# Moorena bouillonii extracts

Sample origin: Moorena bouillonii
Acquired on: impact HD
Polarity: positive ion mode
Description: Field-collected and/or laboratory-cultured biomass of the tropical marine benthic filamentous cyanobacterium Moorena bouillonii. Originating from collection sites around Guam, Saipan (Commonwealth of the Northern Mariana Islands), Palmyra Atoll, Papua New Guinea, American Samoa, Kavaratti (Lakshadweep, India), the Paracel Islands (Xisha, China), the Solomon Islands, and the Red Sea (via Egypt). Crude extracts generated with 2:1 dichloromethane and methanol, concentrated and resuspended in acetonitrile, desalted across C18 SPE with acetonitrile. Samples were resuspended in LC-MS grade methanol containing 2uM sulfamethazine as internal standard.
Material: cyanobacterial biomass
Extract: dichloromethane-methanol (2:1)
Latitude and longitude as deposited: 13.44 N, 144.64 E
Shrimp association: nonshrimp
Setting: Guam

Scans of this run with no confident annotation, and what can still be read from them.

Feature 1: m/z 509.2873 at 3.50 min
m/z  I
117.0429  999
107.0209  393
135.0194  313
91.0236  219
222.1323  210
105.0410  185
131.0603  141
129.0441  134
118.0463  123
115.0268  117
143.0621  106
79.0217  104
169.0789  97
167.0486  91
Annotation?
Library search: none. Formula: undetermined. Low-mass fragments fit 131.0603 C8H7N2+.

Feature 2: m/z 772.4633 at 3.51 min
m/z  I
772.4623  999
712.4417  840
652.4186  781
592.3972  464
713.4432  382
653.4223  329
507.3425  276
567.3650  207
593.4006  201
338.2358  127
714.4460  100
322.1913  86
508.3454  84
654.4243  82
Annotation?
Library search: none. Formula: undetermined. Precursor loses C2H4O2 to 712.4417, C6H12O6 to 592.3972.

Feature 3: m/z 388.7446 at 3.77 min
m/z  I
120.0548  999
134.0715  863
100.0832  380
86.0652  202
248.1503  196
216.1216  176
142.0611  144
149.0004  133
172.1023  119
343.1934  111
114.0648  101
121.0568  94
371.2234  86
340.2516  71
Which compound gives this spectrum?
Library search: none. Formula: undetermined. Low-mass fragments fit 142.0611 C5H8N3O2+, 134.0715 C7H8N3+.
